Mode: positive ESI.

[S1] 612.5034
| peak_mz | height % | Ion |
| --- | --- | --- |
| 57.0710 | 41 | C4H9+ |
| 59.0502 | 19 | C3H7O+ |
| 69.0708 | 17 | C5H9+ |
| 71.0865 | 56 | C5H11+ |
| 73.0658 | 18 | C4H9O+ |
| 85.1020 | 36 | C6H13+ |
| 87.0449 | 44 | C4H7O2+ |
| 89.0606 | 100 |  |
| 95.0866 | 17 | C7H11+ |
| 100.1128 | 20 |  |
| 133.0864 | 17 |  |
| 282.2787 | 15 | C18H36NO+ |
| 313.2743 | 16 | C19H37O3+ |
| 376.2586 | 21 |  |
Result: Tentatively CCCCCCCCCCCCCCCCOCCOCCOCCOCCOCCOCCOCCOCCO or a related isomer (C32H66O9, [M+NH4]+). Likely class: Organooxygen compounds. Observed at 16.5 min.
Possible structures for C32H66O9 [M+NH4]+ (probability): CCCCCCCCCCCCCCCCOCCOCCOCCOCCOCCOCCOCCOCCO: 0.24; CCCCCCCCCCCCCCOCC(C)OCC(C)OCCOCCOCCOCCOCCOCCO: 0.08; CCCCCCCCCCCCCCCOCC(C)OCCOCCOCCOCCOCCOCCOCCO: 0.03; not listed: 0.65

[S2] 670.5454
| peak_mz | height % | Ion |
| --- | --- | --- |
| 57.0710 | 37 | C4H9+ |
| 59.0502 | 30 | C3H7O+ |
| 71.0866 | 55 | C5H11+ |
| 73.0658 | 15 | C4H9O+ |
| 83.0864 | 12 | C6H11+ |
| 85.1020 | 41 | C6H13+ |
| 87.0449 | 53 | C4H7O2+ |
| 89.0606 | 100 |  |
| 100.1128 | 9 |  |
| 105.0703 | 9 | C8H9+ |
| 117.0913 | 13 | C6H13O2+ |
| 119.0860 | 10 | C9H11+ |
| 133.0862 | 14 |  |
| 227.1286 | 11 | C12H19O4+ |
Result: C35H76NO10+; most likely C35H72O10 as [M+NH4]+. No structure assigned. Likely class: Organooxygen compounds. Observed at 16.6 min.
Possible structures for C35H72O10 [M+NH4]+ (probability): CCCCCCCCCCCCOCC(C)OCC(C)OCC(C)OCC(C)OCC(C)OCCOCCOCCOCCO: 0.07; CCCCCCCCCCCCOCCOCCOCCOCCOCCOCCOCCOCCOCCOCCCCC: 0.07; CCCCCCCCCCCCOCCOCCOCCOCCOC(C)COC(C)COC(C)COC(C)COC(C)CO: 0.05; CCCCCCCCCCCCOCCOCCOCCOCCOCCOCCOCCOCCOCCOCC(C)CC: 0.05; not listed: 0.76

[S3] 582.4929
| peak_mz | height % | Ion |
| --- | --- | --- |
| 57.0710 | 38 | C4H9+ |
| 59.0502 | 21 | C3H7O+ |
| 71.0866 | 49 | C5H11+ |
| 73.0659 | 16 | C4H9O+ |
| 85.1020 | 28 | C6H13+ |
| 87.0449 | 15 | C4H7O2+ |
| 89.0606 | 100 |  |
| 100.1126 | 14 |  |
| 101.0603 | 14 | C5H9O2+ |
| 115.0759 | 16 | C6H11O2+ |
| 133.0862 | 17 |  |
| 282.2790 | 51 | C18H36NO+ |
| 299.3065 | 19 |  |
| 337.2522 | 19 |  |
Result: Ion formula probably C31H68NO8+. Likely class: Organooxygen compounds. Observed at 16.5 min.

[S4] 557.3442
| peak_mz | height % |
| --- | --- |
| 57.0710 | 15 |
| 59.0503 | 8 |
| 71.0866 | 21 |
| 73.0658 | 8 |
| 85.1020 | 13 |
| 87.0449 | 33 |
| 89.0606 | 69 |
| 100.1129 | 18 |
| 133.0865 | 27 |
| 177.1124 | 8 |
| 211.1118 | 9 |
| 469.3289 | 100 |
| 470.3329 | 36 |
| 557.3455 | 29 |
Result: Fragments with one fitting formula: 133.0865 C6H13O3+, 100.1129 C6H14N+, 89.0606 C4H9O2+, 87.0449 C4H7O2+, 85.1020 C6H13+, 73.0658 C4H9O+, 71.0866 C5H11+. Often a marker: 133.0865 (polyethylene glycol unit), 89.0606 (polyethylene glycol unit); isomers are possible. Candidate ion formulas, none certain: C28H49N2O9+, score 0.10. Observed at 16.5 min.

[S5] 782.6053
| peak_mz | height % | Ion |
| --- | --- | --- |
| 57.0346 | 33 | C3H5O+ |
| 57.0710 | 71 | C4H9+ |
| 67.0552 | 10 | C5H7+ |
| 71.0866 | 100 | C5H11+ |
| 81.0708 | 9 | C6H9+ |
| 85.1020 | 76 | C6H13+ |
| 95.0864 | 11 | C7H11+ |
| 99.1175 | 9 | C7H15+ |
| 119.0860 | 7 | C9H11+ |
| 244.1337 | 7 | C15H18NO2+ |
| 358.3108 | 8 | C24H40NO+ |
| 389.3052 | 10 | C25H41O3+ |
| 390.3092 | 7 |  |
| 641.5828 | 7 |  |
Result: Ion formula probably C45H85NO7P+. Likely class: Glycerophospholipids. Observed at 16.4 min.

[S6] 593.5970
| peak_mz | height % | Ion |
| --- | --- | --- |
| 59.0503 | 4 | C3H7O+ |
| 60.0568 | 14 |  |
| 73.0294 | 7 | C3H5O2+ |
| 73.0658 | 7 | C4H9O+ |
| 87.0450 | 4 |  |
| 89.0605 | 9 |  |
| 105.0705 | 6 | C8H9+ |
| 133.0862 | 5 |  |
| 179.0707 | 6 |  |
| 309.3271 | 21 | C20H41N2+ |
| 310.3103 | 100 | C20H40NO+ |
| 311.3138 | 24 |  |
| 327.3374 | 22 | C20H43N2O+ |
| 328.3401 | 5 |  |
Result: Likely CCCCCCCCCCCCCCCCCC(=O)NCCNC(=O)CCCCCCCCCCCCCCCCC or a close isomer (C38H76N2O2, [M+H]+). Likely class: Fatty Acyls. Observed at 16.4 min.
Possible structures for C38H76N2O2 [M+H]+ (probability): CCCCCCCCCCCCCCCCCC(=O)NCCNC(=O)CCCCCCCCCCCCCCCCC: 0.72; not listed: 0.28

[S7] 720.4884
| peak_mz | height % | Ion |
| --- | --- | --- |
| 57.0710 | 10 | C4H9+ |
| 59.0502 | 9 | C3H7O+ |
| 71.0865 | 20 | C5H11+ |
| 81.0707 | 6 | C6H9+ |
| 83.0863 | 6 | C6H11+ |
| 85.1020 | 13 | C6H13+ |
| 87.0449 | 100 | C4H7O2+ |
| 89.0605 | 6 | C4H9O2+ |
| 95.0863 | 8 | C7H11+ |
| 109.1016 | 5 | C8H13+ |
| 247.2056 | 8 | C17H27O+ |
| 291.2321 | 8 | C19H31O2+ |
| 579.5342 | 16 |  |
| 580.5372 | 8 |  |
Result: C37H70NO12+; most likely C37H66O12 as [M+NH4]+. No structure assigned. Observed at 16.6 min.
Possible structures for C37H66O12 [M+NH4]+ (probability): CCCCCCCCCc1ccc(OCCOCCOCCOCCOCCOCCOCCOCCOCCOCCOC(C)=O)cc1: 0.14; CCCCCCCCCc1ccc(OCCOCCOCCOCCOCCOCCOCCOCCOCCOCCC(=O)OC)cc1: 0.12; not listed: 0.74

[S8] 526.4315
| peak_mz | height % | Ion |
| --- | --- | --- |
| 57.0710 | 27 | C4H9+ |
| 59.0503 | 12 | C3H7O+ |
| 71.0866 | 40 | C5H11+ |
| 73.0294 | 8 | C3H5O2+ |
| 73.0660 | 9 | C4H9O+ |
| 85.1020 | 30 | C6H13+ |
| 87.0449 | 13 | C4H7O2+ |
| 89.0606 | 100 |  |
| 100.1127 | 12 |  |
| 115.0395 | 9 | C5H7O3+ |
| 115.0760 | 15 | C6H11O2+ |
| 117.0913 | 7 | C6H13O2+ |
| 133.0864 | 40 |  |
| 177.1120 | 12 |  |
Result: C27H60NO8+; most likely C27H56O8 as [M+NH4]+. No structure assigned. Likely class: Organooxygen compounds. Observed at 16.4 min.
Possible structures for C27H56O8 [M+NH4]+ (probability): CCCCCCCCCCCCCOCCOCCOCCOCCOCCOCCOCCO: 0.26; CC(C)CCCCCCCCCCOCCOCCOCCOCCOCCOCCOCCO: 0.10; not listed: 0.64

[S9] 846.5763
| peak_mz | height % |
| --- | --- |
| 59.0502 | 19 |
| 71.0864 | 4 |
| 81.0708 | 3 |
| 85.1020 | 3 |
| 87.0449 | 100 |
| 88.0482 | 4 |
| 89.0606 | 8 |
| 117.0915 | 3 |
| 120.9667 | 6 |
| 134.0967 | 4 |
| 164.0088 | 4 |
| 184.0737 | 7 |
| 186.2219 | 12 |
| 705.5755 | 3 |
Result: Fragments with one fitting formula: 89.0606 C4H9O2+, 87.0449 C4H7O2+. Observed at 16.4 min.

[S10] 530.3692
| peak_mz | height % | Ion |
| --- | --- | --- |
| 57.0710 | 18 | C4H9+ |
| 71.0865 | 38 | C5H11+ |
| 73.0294 | 100 | C3H5O2+ |
| 85.1020 | 22 | C6H13+ |
| 87.0449 | 23 | C4H7O2+ |
| 89.0606 | 69 |  |
| 105.0706 | 27 | C8H9+ |
| 121.0653 | 35 |  |
| 133.0864 | 51 |  |
| 165.0912 | 34 | C10H13O2+ |
| 247.2056 | 25 | C17H27O+ |
| 291.2321 | 26 | C19H31O2+ |
| 469.3285 | 55 |  |
| 470.3324 | 26 |  |
Result: Tentatively CCCCCCCCCc1ccc(OCCOCCOCCOCCOCCOCCC(=O)O)cc1 (C28H48O8, [M+NH4]+). Observed at 16.6 min.
Possible structures for C28H48O8 [M+NH4]+ (probability): CCCCCCCCCc1ccc(OCCOCCOCCOCCOCCOCCC(=O)O)cc1: 0.57; CCCCCCCCCc1ccc(OCCOCCOCCOCCOCCOCC(=O)OC)cc1: 0.07; not listed: 0.36

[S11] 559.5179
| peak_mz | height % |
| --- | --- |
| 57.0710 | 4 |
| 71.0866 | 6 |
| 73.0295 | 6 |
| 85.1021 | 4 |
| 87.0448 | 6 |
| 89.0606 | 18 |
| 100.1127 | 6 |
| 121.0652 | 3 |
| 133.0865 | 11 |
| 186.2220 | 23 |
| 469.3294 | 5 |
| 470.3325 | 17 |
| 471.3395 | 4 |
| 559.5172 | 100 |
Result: Fragments with one fitting formula: 133.0865 C6H13O3+, 100.1127 C6H14N+, 89.0606 C4H9O2+, 87.0448 C4H7O2+, 85.1021 C6H13+, 73.0295 C3H5O2+, 71.0866 C5H11+. Often a marker: 133.0865 (polyethylene glycol unit), 89.0606 (polyethylene glycol unit); isomers are possible. Observed at 16.5 min.

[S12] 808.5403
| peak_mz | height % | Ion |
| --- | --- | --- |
| 57.0710 | 6 | C4H9+ |
| 59.0503 | 4 |  |
| 71.0866 | 16 | C5H11+ |
| 81.0707 | 4 | C6H9+ |
| 83.0865 | 4 |  |
| 85.1020 | 9 | C6H13+ |
| 86.0608 | 17 |  |
| 87.0449 | 100 | C4H7O2+ |
| 89.0606 | 7 | C4H9O2+ |
| 133.0867 | 4 | C6H13O3+ |
| 184.0733 | 5 |  |
| 247.2058 | 9 | C17H27O+ |
| 291.2320 | 8 | C19H31O2+ |
| 806.3906 | 4 |  |
Result: Ion formula probably C41H78NO14+. Observed at 16.4 min.
Possible structures for C41H74O14 [M+NH4]+ (probability): CCCCCCCCCc1ccc(OCCOCCOCCOCCOCCOCCOCCOCCOCCOCCOCCOCCOC(C)=O)cc1: 0.43; not listed: 0.57

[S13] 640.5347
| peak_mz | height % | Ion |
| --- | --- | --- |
| 57.0710 | 31 | C4H9+ |
| 59.0503 | 33 | C3H7O+ |
| 71.0866 | 43 | C5H11+ |
| 73.0658 | 13 | C4H9O+ |
| 85.1020 | 35 | C6H13+ |
| 87.0449 | 27 | C4H7O2+ |
| 89.0606 | 100 |  |
| 97.1019 | 7 | C7H13+ |
| 105.0705 | 16 | C8H9+ |
| 115.0756 | 8 | C6H11O2+ |
| 117.0913 | 14 | C6H13O2+ |
| 131.1068 | 10 | C7H15O2+ |
| 133.0862 | 8 |  |
| 376.2597 | 16 |  |
Result: C34H74NO9+; most likely C34H70O9 as [M+NH4]+. No structure assigned. Likely class: Organooxygen compounds. Observed at 16.5 min.
Possible structures for C34H70O9 [M+NH4]+ (probability): CCCCCCCCCCCCCCCCCCOCCOCCOCCOCCOCCOCCOCCOCCO: 0.07; CCCCCCCCCCCCCOCC(C)OCC(C)OCC(C)OCC(C)OCC(C)OCCOCCOCCO: 0.05; CCCCCCCCCCCCCCOCC(C)OCC(C)OCC(C)OCC(C)OCCOCCOCCOCCO: 0.04; CCCCCCCCCCCCOCC(C)OCC(C)OCC(C)OCC(C)OCC(C)OCC(C)OCCOCCO: 0.04; not listed: 0.80

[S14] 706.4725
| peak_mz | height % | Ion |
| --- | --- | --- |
| 57.0710 | 14 | C4H9+ |
| 67.0553 | 9 | C5H7+ |
| 71.0866 | 29 | C5H11+ |
| 73.0294 | 100 | C3H5O2+ |
| 81.0708 | 15 | C6H9+ |
| 85.1020 | 17 | C6H13+ |
| 87.0450 | 9 | C4H7O2+ |
| 89.0606 | 26 | C4H9O2+ |
| 95.0863 | 14 | C7H11+ |
| 109.1016 | 10 | C8H13+ |
| 115.0394 | 16 | C5H7O3+ |
| 133.0865 | 16 | C6H13O3+ |
| 247.2061 | 15 | C17H27O+ |
| 291.2322 | 18 | C19H31O2+ |
Result: C36H68NO12+; most likely C36H64O12 as [M+NH4]+. No structure assigned. Observed at 16.4 min.
Possible structures for C36H64O12 [M+NH4]+ (probability): CCCCCCCCCc1ccc(OCCOCCOCCOCCOCCOCCOCCOCCOCCOCCOC=O)cc1 (in silico): 0.15; CCCCCCCCCc1ccc(OCCOCCOCCOCCOCCOCCOCCOCCOCCOCC(=O)OC)cc1: 0.08; CCCCCCCCCc1ccc(OCCOCCOCCOCCOCCOCCOCCOCCOCCOCCC(=O)O)cc1: 0.07; not listed: 0.70

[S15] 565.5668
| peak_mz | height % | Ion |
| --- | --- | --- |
| 89.0607 | 3 |  |
| 281.2953 | 21 | C18H37N2+ |
| 282.2790 | 100 | C18H36NO+ |
| 283.2824 | 20 |  |
| 299.3059 | 23 | C18H39N2O+ |
| 300.3093 | 5 |  |
| 309.3267 | 22 | C20H41N2+ |
| 310.3101 | 95 | C20H40NO+ |
| 311.3138 | 22 |  |
| 327.3372 | 22 | C20H43N2O+ |
| 328.3400 | 5 |  |
Result: Likely N-[2-(hexadecanoylamino)ethyl]octadecanamide, CCCCCCCCCCCCCCCCCC(=O)NCCNC(=O)CCCCCCCCCCCCCCC or a close isomer (C36H72N2O2, [M+H]+). Likely class: Fatty Acyls. Observed at 16.6 min.
Possible structures for C36H72N2O2 [M+H]+ (probability): N-[2-(hexadecanoylamino)ethyl]octadecanamide, CCCCCCCCCCCCCCCCCC(=O)NCCNC(=O)CCCCCCCCCCCCCCC: 0.73; not listed: 0.27

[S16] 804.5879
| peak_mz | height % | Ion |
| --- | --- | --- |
| 57.0710 | 33 | C4H9+ |
| 71.0865 | 50 | C5H11+ |
| 85.1020 | 36 | C6H13+ |
| 89.0605 | 20 |  |
| 120.9665 | 57 |  |
| 134.0969 | 91 | C9H12N+ |
| 135.1003 | 32 |  |
| 164.0085 | 61 | C2H8NNaO4P+ |
| 184.0737 | 24 |  |
| 234.1491 | 19 | C14H20NO2+ |
| 244.1332 | 100 | C15H18NO2+ |
| 245.1367 | 75 |  |
| 262.1439 | 60 | C15H20NO3+ |
| 263.1474 | 40 |  |
Result: Ion formula probably C45H84NNaO7P+. This ion alone may not settle the call. Observed at 16.5 min.

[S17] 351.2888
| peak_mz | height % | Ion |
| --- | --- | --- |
| 57.0710 | 39 | C4H9+ |
| 67.0552 | 23 | C5H7+ |
| 71.0866 | 52 | C5H11+ |
| 81.0707 | 33 | C6H9+ |
| 87.0449 | 45 | C4H7O2+ |
| 89.0606 | 35 |  |
| 95.0863 | 42 | C7H11+ |
| 109.1019 | 32 | C8H13+ |
| 121.1017 | 21 | C9H13+ |
| 141.1277 | 29 | C9H17O+ |
| 169.1589 | 81 | C11H21O+ |
| 183.1385 | 100 | C11H19O2+ |
| 216.0658 | 45 |  |
| 251.2368 | 61 | C17H31O+ |
Result: Ion formula probably C22H39O3+. Observed at 16.6 min.

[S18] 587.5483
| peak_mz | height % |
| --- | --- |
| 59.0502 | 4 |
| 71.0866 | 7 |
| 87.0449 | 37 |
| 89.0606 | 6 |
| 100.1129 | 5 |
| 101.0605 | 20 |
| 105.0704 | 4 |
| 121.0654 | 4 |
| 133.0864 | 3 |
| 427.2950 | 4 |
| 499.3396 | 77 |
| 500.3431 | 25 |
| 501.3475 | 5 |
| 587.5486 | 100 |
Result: Composition C36H72N2NaO2+; not identified further. This ion alone may not settle the call. Observed at 16.4 min.

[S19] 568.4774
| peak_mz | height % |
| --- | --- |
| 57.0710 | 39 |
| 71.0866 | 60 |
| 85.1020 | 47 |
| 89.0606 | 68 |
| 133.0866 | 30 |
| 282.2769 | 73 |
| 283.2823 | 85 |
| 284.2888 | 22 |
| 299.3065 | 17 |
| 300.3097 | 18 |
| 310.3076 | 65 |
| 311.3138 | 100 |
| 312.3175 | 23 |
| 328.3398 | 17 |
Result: Ion formula probably C30H66NO8+. Observed at 16.4 min.

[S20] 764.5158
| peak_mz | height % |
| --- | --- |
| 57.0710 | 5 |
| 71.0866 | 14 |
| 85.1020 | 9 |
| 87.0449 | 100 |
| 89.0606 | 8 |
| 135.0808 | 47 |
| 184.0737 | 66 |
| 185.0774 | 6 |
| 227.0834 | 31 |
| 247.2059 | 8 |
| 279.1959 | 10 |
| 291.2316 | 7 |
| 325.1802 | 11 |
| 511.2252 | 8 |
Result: Fragments with one fitting formula: 89.0606 C4H9O2+, 87.0449 C4H7O2+, 85.1020 C6H13+, 71.0866 C5H11+. Observed at 16.6 min.

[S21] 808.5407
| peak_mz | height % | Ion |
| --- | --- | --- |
| 57.0710 | 11 | C4H9+ |
| 59.0503 | 9 | C3H7O+ |
| 67.0552 | 6 | C5H7+ |
| 69.0710 | 6 | C5H9+ |
| 71.0865 | 18 | C5H11+ |
| 81.0708 | 8 | C6H9+ |
| 83.0862 | 7 | C6H11+ |
| 85.1020 | 11 | C6H13+ |
| 86.0609 | 37 |  |
| 87.0449 | 100 | C4H7O2+ |
| 89.0606 | 11 | C4H9O2+ |
| 95.0864 | 7 | C7H11+ |
| 184.0740 | 9 |  |
| 264.2685 | 11 | C18H34N+ |
Result: Ion formula probably C41H78NO14+. Observed at 16.6 min.

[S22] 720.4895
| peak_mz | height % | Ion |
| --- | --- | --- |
| 57.0710 | 6 | C4H9+ |
| 59.0503 | 4 |  |
| 71.0866 | 15 | C5H11+ |
| 83.0864 | 4 |  |
| 85.1020 | 10 | C6H13+ |
| 87.0449 | 100 | C4H7O2+ |
| 88.0481 | 4 |  |
| 89.0606 | 6 | C4H9O2+ |
| 95.0864 | 4 | C7H11+ |
| 109.1018 | 3 |  |
| 247.2058 | 9 | C17H27O+ |
| 291.2321 | 8 | C19H31O2+ |
| 579.5346 | 10 |  |
| 580.5380 | 5 |  |
Result: C37H70NO12+; most likely C37H66O12 as [M+NH4]+. No structure assigned. Observed at 16.4 min.
Possible structures for C37H66O12 [M+NH4]+ (probability): CCCCCCCCCc1ccc(OCCOCCOCCOCCOCCOCCOCCOCCOCCOCCOC(C)=O)cc1: 0.14; CCCCCCCCCc1ccc(OCCOCCOCCOCCOCCOCCOCCOCCOCCOCCC(=O)OC)cc1: 0.12; not listed: 0.74

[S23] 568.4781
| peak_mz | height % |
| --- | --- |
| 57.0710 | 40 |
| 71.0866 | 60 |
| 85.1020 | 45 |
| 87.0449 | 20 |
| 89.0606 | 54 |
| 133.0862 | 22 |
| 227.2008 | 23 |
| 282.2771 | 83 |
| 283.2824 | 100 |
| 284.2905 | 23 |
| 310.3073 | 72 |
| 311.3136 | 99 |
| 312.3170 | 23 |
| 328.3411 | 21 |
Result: Ion formula probably C30H66NO8+. Observed at 16.6 min.

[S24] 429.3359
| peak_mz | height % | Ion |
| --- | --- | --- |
| 57.0710 | 37 | C4H9+ |
| 69.0708 | 32 | C5H9+ |
| 71.0865 | 52 | C5H11+ |
| 73.0295 | 32 | C3H5O2+ |
| 85.1020 | 45 | C6H13+ |
| 87.0449 | 31 | C4H7O2+ |
| 89.0606 | 100 |  |
| 121.0653 | 46 |  |
| 133.0865 | 57 |  |
| 165.0912 | 37 | C10H13O2+ |
| 271.1540 | 36 |  |
| 311.2941 | 43 | C20H39O2+ |
| 409.2824 | 46 |  |
| 410.2844 | 40 |  |
Result: Ion formula probably C28H45O3+. Observed at 16.5 min.

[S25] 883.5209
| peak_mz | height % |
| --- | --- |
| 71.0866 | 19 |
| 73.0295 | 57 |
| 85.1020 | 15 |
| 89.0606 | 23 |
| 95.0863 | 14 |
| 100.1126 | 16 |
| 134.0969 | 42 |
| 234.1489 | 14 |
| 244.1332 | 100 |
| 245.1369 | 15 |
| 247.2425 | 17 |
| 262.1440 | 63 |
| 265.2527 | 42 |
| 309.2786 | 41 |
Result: Fragments with one fitting formula: 134.0969 C9H12N+, 100.1126 C6H14N+, 95.0863 C7H11+, 89.0606 C4H9O2+, 85.1020 C6H13+, 73.0295 C3H5O2+, 71.0866 C5H11+. Often a marker: 89.0606 (polyethylene glycol unit); isomers are possible. Observed at 16.5 min.

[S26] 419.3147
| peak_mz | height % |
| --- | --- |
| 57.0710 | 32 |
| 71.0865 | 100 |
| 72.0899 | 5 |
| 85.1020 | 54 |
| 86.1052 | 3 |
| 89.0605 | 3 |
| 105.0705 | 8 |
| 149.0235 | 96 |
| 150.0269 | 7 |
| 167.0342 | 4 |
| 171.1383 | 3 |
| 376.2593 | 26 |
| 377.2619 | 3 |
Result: Candidate ion formulas, none certain: C26H43O4+, score 0.68. If C26H43O4+: assigned ions: 167.0342 C8H7O4+, 149.0235 C8H5O3+, 105.0705 C8H9+, 85.1020 C6H13+, 71.0865 C5H11+, 57.0710 C4H9+. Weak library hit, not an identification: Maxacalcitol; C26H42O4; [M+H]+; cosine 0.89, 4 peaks. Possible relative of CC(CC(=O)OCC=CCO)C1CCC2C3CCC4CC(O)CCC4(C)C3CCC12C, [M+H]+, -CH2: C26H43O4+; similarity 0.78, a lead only. Observed at 16.6 min.

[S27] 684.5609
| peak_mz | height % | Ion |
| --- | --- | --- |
| 57.0347 | 13 | C3H5O+ |
| 57.0710 | 64 | C4H9+ |
| 59.0503 | 34 | C3H7O+ |
| 69.0709 | 13 | C5H9+ |
| 71.0866 | 78 | C5H11+ |
| 73.0658 | 19 | C4H9O+ |
| 83.0864 | 16 | C6H11+ |
| 85.1020 | 66 | C6H13+ |
| 87.0449 | 95 | C4H7O2+ |
| 89.0606 | 100 |  |
| 97.1021 | 13 | C7H13+ |
| 99.1177 | 12 | C7H15+ |
| 117.0914 | 24 | C6H13O2+ |
| 133.0863 | 27 |  |
Result: C36H78NO10+; most likely C36H74O10 as [M+NH4]+. No structure assigned. Likely class: Organooxygen compounds. Observed at 16.4 min.
Possible structures for C36H74O10 [M+NH4]+ (probability): CCCCCCCCCCCCOCC(C)OCC(C)OCC(C)OCC(C)OCC(C)OCC(C)OCCOCCOCCO: 0.23; CCCCCCCCCCCCCCCCCCOCCOCCOCCOCCOCCOCCOCCOCCOCCO: 0.06; CCCCCCCCCCCCCCOCC(C)OCC(C)OCC(C)OCC(C)OCCOCCOCCOCCOCCO: 0.04; not listed: 0.67

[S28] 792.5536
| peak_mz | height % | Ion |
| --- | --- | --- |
| 57.0710 | 47 | C4H9+ |
| 67.0553 | 66 | C5H7+ |
| 71.0866 | 86 | C5H11+ |
| 73.0294 | 52 | C3H5O2+ |
| 79.0551 | 46 | C6H7+ |
| 81.0708 | 75 | C6H9+ |
| 85.1020 | 55 | C6H13+ |
| 91.0551 | 49 | C7H7+ |
| 93.0707 | 51 | C7H9+ |
| 95.0863 | 87 | C7H11+ |
| 109.1016 | 45 | C8H13+ |
| 184.0736 | 87 | C5H15NO4P+ |
| 651.5347 | 100 |  |
| 652.5378 | 52 |  |
Result: Composition C45H79NO8P+; not identified further. Likely class: Glycerophospholipids. Observed at 16.5 min.

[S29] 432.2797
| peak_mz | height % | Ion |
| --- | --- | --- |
| 57.0710 | 8 | C4H9+ |
| 69.0709 | 7 | C5H9+ |
| 71.0866 | 7 | C5H11+ |
| 73.0658 | 9 | C4H9O+ |
| 87.0450 | 11 | C4H7O2+ |
| 89.0606 | 100 | C4H9O2+ |
| 100.1128 | 8 | C6H14N+ |
| 101.0608 | 7 | C5H9O2+ |
| 105.0705 | 8 | C8H9+ |
| 133.0864 | 59 | C6H13O3+ |
| 177.1127 | 13 | C8H17O4+ |
| 197.0812 | 22 | C10H13O4+ |
| 273.2209 | 11 |  |
| 391.0430 | 7 |  |
Result: Ion formula probably C18H42NO10+. Observed at 16.5 min.

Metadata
Species: Fusarium fujikuroi
Instrument: Q Exactive
Medium: low-nitrogen ICI medium (6 mM NH4NO3)
Material: culture extract
Treatment: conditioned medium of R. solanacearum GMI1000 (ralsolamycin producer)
Title: Fusarium
Tags: Co-Culture 10% ICI 100% ICI
